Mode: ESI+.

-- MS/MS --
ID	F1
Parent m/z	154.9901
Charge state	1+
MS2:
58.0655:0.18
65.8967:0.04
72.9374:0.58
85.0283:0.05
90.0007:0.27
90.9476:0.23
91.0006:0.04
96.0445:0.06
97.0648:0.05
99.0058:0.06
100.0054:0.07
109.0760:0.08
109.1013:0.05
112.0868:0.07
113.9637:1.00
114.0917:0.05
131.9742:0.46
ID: Reads as inorganic or metal-containing ion. Estimated probability 0.80. tR 516 s.

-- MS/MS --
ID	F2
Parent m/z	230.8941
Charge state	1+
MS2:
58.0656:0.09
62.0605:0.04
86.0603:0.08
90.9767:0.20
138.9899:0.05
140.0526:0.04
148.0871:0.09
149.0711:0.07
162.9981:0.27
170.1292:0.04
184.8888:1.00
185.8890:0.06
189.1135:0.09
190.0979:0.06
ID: Mass differences fit CH2O2 to 184.8888. No confident formula. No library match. tR 518 s.

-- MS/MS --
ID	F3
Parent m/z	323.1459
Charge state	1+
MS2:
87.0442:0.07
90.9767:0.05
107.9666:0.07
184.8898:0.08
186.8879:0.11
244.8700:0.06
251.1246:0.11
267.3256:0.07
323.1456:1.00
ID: Tentative composition C15H24NaO6+. Another ion of the same compound would help confirm this. tR 518 s.

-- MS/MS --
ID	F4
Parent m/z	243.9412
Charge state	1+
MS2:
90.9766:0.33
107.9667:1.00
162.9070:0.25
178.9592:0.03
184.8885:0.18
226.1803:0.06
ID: Reads as inorganic or metal-containing ion. Estimated probability 0.80. tR 522 s.

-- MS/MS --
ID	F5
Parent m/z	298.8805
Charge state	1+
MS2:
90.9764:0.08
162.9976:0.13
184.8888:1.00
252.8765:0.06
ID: Reads as inorganic or metal-containing ion. Estimated probability 0.80. tR 523 s.

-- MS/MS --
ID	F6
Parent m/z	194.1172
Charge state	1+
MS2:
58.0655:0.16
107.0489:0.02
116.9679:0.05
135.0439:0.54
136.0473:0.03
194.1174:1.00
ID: Tentatively (4-carboxyphenyl)methyl-trimethylazanium, C[N+](C)(C)Cc1ccc(C(=O)O)cc1 (C11H16NO2, [M]+). Estimated probability 0.57. tR 523 s.
Possible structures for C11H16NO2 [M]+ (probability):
  (4-carboxyphenyl)methyl-trimethylazanium, C[N+](C)(C)Cc1ccc(C(=O)O)cc1 57%
  (3-carboxyphenyl)methyl-trimethylazanium, C[N+](C)(C)Cc1cccc(C(=O)O)c1 6%
  none of these 37%
Fragment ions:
  58.0655 = C3H8N+
  107.0489 = C7H7O+ (loss of C4H9NO)
  135.0439 = C8H7O2+ (loss of C3H9N)
  194.1174 = C11H16NO2+ (precursor)

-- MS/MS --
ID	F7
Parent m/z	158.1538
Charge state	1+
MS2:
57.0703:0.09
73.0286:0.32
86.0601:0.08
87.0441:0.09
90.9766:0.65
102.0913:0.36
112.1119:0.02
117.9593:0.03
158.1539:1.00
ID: Tentative composition C9H20NO+. tR 524 s.

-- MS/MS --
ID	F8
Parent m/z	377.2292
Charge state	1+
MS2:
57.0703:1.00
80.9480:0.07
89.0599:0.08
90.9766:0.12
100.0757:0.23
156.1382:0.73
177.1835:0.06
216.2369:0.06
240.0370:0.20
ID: Small ions: 156.1382 C9H18NO+, 100.0757 C5H10NO+, 89.0599 C4H9O2+, 57.0703 C4H9+. No confident formula. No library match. tR 524 s.

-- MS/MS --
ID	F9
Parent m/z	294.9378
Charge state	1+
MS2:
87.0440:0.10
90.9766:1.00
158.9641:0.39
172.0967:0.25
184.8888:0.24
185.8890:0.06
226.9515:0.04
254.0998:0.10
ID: Reads as inorganic or metal-containing ion. Estimated probability 0.80. tR 524 s.

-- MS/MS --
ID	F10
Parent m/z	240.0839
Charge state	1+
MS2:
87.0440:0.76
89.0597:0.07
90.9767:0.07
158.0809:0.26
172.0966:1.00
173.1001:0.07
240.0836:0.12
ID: Tentative composition C9H15NNaO5+. Another ion of the same compound would help confirm this. Estimated probability 0.88. tR 527 s.
Fragment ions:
  87.0440 = C4H7O2+
  89.0597 = C4H9O2+
  158.0809 = C7H12NO3+ (loss of C2H3NaO2)
  172.0966 = C8H14NO3+ (loss of CHNaO2)
  240.0836 = C9H15NNaO5+ (precursor)

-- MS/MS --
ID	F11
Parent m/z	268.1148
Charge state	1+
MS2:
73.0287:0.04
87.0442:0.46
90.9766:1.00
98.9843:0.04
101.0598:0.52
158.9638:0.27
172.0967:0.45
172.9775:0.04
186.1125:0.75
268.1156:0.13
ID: Tentative composition C11H19NNaO5+. Another ion of the same compound would help confirm this. Estimated probability 0.60. tR 528 s.
Fragment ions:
  87.0442 = C4H7O2+
  101.0598 = C5H9O2+
  172.0967 = C8H14NO3+ (loss of C3H5NaO2)
  186.1125 = C9H16NO3+ (loss of C2H3NaO2)
  268.1156 = C11H19NNaO5+ (precursor)

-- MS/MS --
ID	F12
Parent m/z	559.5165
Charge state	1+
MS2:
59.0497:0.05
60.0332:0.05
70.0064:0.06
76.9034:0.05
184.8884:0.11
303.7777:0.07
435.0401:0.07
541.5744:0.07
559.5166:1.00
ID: Reads as inorganic or metal-containing ion. A better scan would help confirm this. Estimated probability 0.78. tR 528 s.

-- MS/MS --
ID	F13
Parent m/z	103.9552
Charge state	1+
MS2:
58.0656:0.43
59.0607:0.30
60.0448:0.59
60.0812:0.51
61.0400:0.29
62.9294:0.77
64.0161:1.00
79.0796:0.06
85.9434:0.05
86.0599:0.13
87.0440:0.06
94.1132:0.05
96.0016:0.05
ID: No confident formula. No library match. tR 530 s.

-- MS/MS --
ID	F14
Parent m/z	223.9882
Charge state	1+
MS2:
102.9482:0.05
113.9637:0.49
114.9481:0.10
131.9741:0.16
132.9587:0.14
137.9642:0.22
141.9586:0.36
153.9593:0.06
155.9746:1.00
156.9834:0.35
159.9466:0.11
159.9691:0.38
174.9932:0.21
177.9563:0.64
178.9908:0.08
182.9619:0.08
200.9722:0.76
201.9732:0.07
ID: Reads as inorganic or metal-containing ion. Estimated probability 0.80. tR 531 s.

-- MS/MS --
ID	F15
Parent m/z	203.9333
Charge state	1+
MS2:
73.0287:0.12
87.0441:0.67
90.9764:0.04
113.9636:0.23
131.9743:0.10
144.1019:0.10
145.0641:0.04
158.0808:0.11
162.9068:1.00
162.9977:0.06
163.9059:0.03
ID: No confident formula. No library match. tR 532 s.

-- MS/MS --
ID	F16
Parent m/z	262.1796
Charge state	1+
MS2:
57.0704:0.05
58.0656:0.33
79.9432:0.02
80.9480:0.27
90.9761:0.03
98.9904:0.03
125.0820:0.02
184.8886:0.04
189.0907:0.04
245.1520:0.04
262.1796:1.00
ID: Tentative composition C16H24NO2+. A better scan would help confirm this. Estimated probability 0.90. tR 532 s.
Possible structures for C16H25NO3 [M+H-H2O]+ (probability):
  Axomadol, COc1cccc(C2(O)CC(O)CCC2CN(C)C)c1 30%
  none of these 70%
Fragment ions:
  57.0704 = C4H9+
  58.0656 = C3H8N+
  189.0907 = C12H13O2+ (loss of C4H11N)
  262.1796 = C16H24NO2+ (precursor)

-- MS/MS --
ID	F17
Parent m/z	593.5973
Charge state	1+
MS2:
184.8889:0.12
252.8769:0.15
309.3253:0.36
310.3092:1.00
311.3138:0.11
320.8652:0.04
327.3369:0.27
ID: Likely CCCCCCCCCCCCCCCCCC(=O)NCCNC(=O)CCCCCCCCCCCCCCCCC or a close isomer (C38H76N2O2, [M+H]+). Likely class: Fatty Acyls. Estimated probability 0.74. tR 533 s.
Possible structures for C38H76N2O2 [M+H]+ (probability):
  CCCCCCCCCCCCCCCCCC(=O)NCCNC(=O)CCCCCCCCCCCCCCCCC 74%
  none of these 26%
Fragment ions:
  309.3253 = C20H41N2+
  310.3092 = C20H40NO+
  327.3369 = C20H43N2O+

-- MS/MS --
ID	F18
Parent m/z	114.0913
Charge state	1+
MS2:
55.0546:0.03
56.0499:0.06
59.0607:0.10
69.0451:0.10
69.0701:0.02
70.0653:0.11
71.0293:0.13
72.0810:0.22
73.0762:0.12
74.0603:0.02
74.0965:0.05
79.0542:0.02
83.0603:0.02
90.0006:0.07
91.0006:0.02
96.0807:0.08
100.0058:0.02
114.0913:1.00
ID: Likely formula C6H11NO ([M+H]+, ion C6H12NO+). tR 533 s.

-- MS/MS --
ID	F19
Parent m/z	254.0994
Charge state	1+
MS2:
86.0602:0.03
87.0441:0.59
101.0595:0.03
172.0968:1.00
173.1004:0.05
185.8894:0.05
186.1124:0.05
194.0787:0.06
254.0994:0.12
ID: Tentatively 2-[acetyl(2-acetyloxyethyl)amino]ethyl acetate, CC(=O)OCCN(CCOC(C)=O)C(C)=O (C10H17NO5, [M+Na]+). Estimated probability 0.65. tR 535 s.
Possible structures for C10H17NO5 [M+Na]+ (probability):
  2-[acetyl(2-acetyloxyethyl)amino]ethyl acetate, CC(=O)OCCN(CCOC(C)=O)C(C)=O 65%
  none of these 35%
Fragment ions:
  87.0441 = C4H7O2+
  172.0968 = C8H14NO3+ (loss of C2H3NaO2)
  186.1124 = C9H16NO3+ (loss of CHNaO2)
  194.0787 = C8H13NNaO3+ (loss of C2H4O2)
  254.0994 = C10H17NNaO5+ (precursor)

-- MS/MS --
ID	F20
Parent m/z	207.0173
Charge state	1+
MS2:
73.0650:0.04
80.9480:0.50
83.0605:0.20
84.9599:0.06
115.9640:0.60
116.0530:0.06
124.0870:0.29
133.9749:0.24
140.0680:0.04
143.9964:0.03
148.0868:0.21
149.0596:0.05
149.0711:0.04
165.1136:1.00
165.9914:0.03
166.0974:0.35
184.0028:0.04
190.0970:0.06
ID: Small ions: 83.0605 C4H7N2+. No confident formula. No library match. tR 537 s.

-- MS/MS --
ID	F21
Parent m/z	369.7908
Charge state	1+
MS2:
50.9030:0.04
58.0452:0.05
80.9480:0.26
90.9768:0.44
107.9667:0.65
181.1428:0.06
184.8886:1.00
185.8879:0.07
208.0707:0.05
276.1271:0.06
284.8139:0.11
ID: Reads as inorganic or metal-containing ion. Estimated probability 0.80. tR 537 s.

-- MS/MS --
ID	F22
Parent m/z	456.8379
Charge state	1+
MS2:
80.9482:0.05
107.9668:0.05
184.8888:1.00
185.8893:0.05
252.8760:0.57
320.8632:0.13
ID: Reads as inorganic or metal-containing ion. Estimated probability 0.80. tR 538 s.

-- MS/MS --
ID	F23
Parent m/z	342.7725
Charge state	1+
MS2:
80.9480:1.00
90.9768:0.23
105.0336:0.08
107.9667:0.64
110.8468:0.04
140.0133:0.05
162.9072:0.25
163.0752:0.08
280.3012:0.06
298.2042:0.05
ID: Reads as inorganic or metal-containing ion. Estimated probability 0.80. tR 538 s.

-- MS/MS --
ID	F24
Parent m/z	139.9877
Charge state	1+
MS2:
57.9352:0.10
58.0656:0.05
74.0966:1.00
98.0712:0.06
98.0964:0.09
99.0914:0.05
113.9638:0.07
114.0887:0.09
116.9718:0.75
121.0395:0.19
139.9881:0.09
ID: No confident formula. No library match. tR 539 s.

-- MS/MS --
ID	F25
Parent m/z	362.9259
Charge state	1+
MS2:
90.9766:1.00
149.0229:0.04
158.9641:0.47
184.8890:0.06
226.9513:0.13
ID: Reads as salt cluster ion (C5H5O10Na6+). Estimated probability 0.94. tR 539 s.

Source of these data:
Sample origin: Mus musculus
Mass spectrometer: Q Exactive
Preparation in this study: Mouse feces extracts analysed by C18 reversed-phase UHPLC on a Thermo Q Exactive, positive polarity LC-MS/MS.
Material: feces
Medium: normal chow diet
Genotype: wild type
Title: SEED - Fpr1
Tags: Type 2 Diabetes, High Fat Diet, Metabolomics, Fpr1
